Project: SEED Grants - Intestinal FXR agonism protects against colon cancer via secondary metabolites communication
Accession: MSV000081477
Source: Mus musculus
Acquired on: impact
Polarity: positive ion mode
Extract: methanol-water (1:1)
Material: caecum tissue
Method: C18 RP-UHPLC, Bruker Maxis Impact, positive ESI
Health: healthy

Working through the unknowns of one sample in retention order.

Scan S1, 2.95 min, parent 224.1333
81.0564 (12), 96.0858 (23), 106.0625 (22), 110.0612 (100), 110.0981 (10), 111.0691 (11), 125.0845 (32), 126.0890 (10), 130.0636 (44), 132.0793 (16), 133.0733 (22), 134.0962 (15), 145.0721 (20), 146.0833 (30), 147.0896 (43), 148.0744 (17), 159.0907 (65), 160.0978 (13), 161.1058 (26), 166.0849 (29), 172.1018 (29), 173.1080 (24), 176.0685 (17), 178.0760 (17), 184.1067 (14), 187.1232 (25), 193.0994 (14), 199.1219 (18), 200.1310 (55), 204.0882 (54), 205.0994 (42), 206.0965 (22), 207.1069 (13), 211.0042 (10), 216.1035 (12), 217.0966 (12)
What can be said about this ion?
Precursor loses NH3 to 207.1069.

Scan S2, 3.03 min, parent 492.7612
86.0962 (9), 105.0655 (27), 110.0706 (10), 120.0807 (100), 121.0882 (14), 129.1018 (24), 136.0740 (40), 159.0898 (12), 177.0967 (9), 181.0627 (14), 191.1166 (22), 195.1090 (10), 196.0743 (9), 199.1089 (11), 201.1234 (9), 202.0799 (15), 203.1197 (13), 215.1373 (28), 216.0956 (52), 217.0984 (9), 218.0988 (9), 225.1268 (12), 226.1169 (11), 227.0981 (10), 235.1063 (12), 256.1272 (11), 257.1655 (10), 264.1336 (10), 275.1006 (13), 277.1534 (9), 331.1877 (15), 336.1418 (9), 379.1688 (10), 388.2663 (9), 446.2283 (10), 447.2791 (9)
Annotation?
Fragments with one fitting formula: 105.0655 C3H9N2O2+, 86.0962 C5H12N+.

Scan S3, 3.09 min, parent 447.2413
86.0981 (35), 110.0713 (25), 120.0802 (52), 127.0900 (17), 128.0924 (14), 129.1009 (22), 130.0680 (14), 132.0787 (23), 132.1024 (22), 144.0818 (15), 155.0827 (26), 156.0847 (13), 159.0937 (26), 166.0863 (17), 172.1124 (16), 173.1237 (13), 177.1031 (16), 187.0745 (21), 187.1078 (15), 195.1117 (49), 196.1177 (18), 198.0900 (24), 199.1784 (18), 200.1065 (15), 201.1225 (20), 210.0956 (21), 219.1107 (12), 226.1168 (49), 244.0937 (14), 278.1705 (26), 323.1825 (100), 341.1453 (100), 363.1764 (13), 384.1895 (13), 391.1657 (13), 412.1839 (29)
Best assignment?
Fragments with one fitting formula: 86.0981 C5H12N+.

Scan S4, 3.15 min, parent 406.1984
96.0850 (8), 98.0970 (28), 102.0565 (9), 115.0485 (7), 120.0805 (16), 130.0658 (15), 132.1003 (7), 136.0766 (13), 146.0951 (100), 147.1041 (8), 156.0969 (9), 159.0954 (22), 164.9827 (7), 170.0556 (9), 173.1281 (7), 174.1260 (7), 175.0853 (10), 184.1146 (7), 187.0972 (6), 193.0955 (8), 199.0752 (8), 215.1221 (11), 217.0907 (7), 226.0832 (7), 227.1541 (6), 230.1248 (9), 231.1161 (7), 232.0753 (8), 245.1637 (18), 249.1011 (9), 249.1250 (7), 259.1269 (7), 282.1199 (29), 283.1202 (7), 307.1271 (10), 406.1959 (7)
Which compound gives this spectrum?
C20H28N3O6+; most likely C20H27N3O6 as [M+H]+. No structure assigned. A better scan would help confirm this. (p = 0.77).
Structure candidates for C20H27N3O6 [M+H]+, most likely first: Febarbamate, CCCCOCC(CN1C(=O)NC(=O)C(CC)(c2ccccc2)C1=O)OC(N)=O, p=0.34 | CC(C)(C)OC(=O)N1CC(c2ccccc2)CC1C(=O)NC(CC(N)=O)C(=O)O (in silico), p=0.04 | something else, p=0.62
Assigned peaks: 406.1959 = C20H28N3O6+ precursor | 283.1202 = C14H19O6+ | 259.1269 = C18H15N2+ | 249.1250 = C13H17N2O3+ | 227.1541 = C15H19N2+ | 226.0832 = C9H12N3O4+ | 187.0972 = C9H15O4+ | 184.1146 = C13H14N+ | 173.1281 = C8H17N2O2+ | 170.0556 = C6H8N3O3+ | 147.1041 = C7H15O3+ | 136.0766 = C8H10NO+ | 130.0658 = C9H8N+ | 120.0805 = C8H10N+ | 102.0565 = C4H8NO2+ | 98.0970 = C6H12N+

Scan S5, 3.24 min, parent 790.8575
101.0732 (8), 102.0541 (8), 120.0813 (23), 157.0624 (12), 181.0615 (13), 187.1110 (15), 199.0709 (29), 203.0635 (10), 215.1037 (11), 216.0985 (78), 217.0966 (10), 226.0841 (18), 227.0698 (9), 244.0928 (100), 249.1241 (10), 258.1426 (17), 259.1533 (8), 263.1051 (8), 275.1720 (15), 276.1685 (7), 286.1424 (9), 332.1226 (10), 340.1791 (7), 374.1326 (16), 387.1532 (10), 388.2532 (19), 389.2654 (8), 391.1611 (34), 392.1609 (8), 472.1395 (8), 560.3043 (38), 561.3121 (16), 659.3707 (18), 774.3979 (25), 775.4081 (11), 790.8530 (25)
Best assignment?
Fragments with one fitting formula: 102.0541 C4H8NO2+, 101.0732 C4H9N2O+.

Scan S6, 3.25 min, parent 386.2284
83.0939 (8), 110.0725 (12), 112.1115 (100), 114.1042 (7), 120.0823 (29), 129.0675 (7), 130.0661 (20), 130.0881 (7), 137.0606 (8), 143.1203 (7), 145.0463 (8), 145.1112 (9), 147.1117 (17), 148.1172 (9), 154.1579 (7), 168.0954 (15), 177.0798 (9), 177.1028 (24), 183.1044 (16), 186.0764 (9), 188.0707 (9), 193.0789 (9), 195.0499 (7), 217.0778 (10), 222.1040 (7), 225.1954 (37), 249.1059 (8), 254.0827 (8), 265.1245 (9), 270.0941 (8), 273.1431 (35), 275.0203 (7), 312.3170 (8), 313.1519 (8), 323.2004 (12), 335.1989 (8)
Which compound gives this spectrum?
Tentative composition C18H32N3O6+. A better scan would help confirm this. (p = 0.68).
Assigned peaks: 323.2004 = C17H27N2O4+ (loss of CH5NO2) | 225.1954 = C13H25N2O+ | 193.0789 = C13H9N2+ | 188.0707 = C11H10NO2+ | 186.0764 = C8H12NO4+ | 183.1044 = C10H15O3+ | 177.1028 = C10H13N2O+ | 143.1203 = C7H15N2O+ | 137.0606 = C8H9O2+ | 130.0881 = C6H12NO2+ | 130.0661 = C9H8N+ | 129.0675 = C5H9N2O2+ | 120.0823 = C8H10N+ | 114.1042 = C5H12N3+ | 112.1115 = C7H14N+ | 110.0725 = C5H8N3+

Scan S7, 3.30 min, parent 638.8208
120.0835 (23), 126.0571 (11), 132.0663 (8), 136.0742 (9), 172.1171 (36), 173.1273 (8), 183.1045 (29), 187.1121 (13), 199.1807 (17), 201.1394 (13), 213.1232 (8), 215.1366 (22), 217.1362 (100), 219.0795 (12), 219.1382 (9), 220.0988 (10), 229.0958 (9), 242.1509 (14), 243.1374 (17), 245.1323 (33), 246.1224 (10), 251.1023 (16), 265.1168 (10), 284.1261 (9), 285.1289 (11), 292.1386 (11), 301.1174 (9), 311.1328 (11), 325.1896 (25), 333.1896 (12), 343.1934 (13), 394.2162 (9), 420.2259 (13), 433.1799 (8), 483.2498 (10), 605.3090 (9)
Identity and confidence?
Fragments with one fitting formula: 132.0663 C5H10NO3+, 126.0571 C6H8NO2+.

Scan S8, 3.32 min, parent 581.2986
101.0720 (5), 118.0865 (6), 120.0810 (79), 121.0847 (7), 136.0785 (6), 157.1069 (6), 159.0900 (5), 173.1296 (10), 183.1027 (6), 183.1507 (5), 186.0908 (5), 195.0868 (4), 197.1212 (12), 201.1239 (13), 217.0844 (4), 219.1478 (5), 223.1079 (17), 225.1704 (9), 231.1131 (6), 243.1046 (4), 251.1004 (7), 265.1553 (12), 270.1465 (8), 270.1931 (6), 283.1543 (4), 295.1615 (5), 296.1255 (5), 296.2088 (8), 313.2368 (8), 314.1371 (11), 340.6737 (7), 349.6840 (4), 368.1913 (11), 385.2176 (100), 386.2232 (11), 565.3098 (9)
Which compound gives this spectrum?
Fragments with one fitting formula: 118.0865 C5H12NO2+, 101.0720 C4H9N2O+.
